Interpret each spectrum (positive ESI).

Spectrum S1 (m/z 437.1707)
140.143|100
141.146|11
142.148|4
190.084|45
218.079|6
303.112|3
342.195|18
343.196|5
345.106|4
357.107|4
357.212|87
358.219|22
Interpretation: Mass differences fit SO3 to 357.212. By mass alone: 140.143 C9H18N+. Eluted at 167 s.

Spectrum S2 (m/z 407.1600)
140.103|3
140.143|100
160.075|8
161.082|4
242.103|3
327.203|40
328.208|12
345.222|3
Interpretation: Mass differences fit SO3 to 327.203. By mass alone: 140.143 C9H18N+. Eluted at 167 s.

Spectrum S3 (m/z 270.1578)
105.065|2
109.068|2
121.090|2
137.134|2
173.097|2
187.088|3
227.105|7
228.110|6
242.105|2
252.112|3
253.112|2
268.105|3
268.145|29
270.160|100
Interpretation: Mass differences fit C3H6 to 228.110. Tentative formulas, best first: C16H20N3O+ 0.12. Eluted at 190 s.

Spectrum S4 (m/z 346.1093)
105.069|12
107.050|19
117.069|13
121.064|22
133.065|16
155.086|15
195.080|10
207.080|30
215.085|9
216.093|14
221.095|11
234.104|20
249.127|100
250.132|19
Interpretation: Best ion formula, uncertain: C18H20NO4S+. Eluted at 201 s.

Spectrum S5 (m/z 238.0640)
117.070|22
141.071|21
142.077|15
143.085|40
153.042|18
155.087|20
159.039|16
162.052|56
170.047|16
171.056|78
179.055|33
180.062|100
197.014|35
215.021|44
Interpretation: By mass alone: 143.085 C11H11+, 117.070 C9H9+. Eluted at 206 s.

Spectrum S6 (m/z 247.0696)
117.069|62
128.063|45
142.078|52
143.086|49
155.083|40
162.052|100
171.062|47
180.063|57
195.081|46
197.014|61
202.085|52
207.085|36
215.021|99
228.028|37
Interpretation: By mass alone: 117.069 C9H9+. Eluted at 206 s.

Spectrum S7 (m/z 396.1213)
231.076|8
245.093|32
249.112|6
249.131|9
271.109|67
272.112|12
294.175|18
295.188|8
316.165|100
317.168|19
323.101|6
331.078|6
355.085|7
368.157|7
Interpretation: Mass differences fit SO3 to 316.165. Tentative formulas, best first: C17H22N3O6S+ 0.25. Eluted at 209 s.

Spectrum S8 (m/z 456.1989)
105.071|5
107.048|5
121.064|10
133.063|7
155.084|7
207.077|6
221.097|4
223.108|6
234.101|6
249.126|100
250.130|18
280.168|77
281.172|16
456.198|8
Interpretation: Mass differences fit C6H8O6 to 280.168. Fragments: 280.168 C19H22NO+, 249.126 C18H17O+. C25H30NO7+; most likely C25H29NO7 as [M+H]+. No structure assigned. Eluted at 214 s.

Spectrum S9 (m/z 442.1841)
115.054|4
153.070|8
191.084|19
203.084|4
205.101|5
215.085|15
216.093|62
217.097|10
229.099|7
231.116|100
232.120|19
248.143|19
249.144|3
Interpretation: C24H28NO7+; most likely C24H27NO7 as [M+H]+. No structure assigned. Eluted at 217 s.
Structure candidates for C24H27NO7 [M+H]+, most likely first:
- NCCC=C1c2ccccc2CC(OC2OC(C(=O)O)C(O)C(O)C2O)c2ccccc21 (45%)
- not listed (55%)

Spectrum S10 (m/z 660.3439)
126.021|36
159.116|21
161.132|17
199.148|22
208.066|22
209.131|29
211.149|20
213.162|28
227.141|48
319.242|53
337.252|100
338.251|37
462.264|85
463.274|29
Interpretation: By mass alone: 161.132 C12H17+, 159.116 C12H15+. Eluted at 223 s.

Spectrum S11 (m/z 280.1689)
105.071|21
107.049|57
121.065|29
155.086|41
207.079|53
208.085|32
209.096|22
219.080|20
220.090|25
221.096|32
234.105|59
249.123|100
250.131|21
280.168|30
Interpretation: Mass differences fit C3H9N to 221.096. Ion formula C19H22NO+; adduct and structure open. Eluted at 238 s.

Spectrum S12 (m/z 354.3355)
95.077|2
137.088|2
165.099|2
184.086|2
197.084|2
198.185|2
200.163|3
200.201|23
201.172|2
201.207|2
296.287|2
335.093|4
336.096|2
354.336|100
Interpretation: Main product ions: 200.201 C12H26NO+, 200.163 C11H22NO2+, 198.185 C12H24NO+. Best ion formula, uncertain: C22H44NO2+. Eluted at 264 s.

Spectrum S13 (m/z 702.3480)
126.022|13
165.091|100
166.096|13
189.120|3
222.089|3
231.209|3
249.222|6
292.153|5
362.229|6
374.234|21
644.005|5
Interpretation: Tentative formulas, best first: C41H47F3N3O4+ 0.83. Top candidate: [M+H]+ of C41H46F3N3O4. Eluted at 266 s.

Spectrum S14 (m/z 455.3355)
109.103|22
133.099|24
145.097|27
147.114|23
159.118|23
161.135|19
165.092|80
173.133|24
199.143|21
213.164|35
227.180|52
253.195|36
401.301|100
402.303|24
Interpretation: Fragments: 227.180 C17H23+, 213.164 C16H21+, 173.133 C13H17+. C26H47O6+; most likely C26H46O6 as [M+H]+. No structure assigned. Eluted at 269 s.

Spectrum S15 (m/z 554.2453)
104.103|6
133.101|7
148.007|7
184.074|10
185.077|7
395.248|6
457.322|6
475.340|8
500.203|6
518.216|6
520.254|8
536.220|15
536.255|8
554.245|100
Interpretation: By mass alone: 133.101 C10H13+. Eluted at 286 s.

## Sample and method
Source given for the study: animalia
Mass spectrometer: maXis
Preparation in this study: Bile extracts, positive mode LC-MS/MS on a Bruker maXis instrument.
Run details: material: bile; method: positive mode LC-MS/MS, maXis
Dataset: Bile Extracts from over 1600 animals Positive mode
Tags: Bile Acids, Animals, Bile Salts
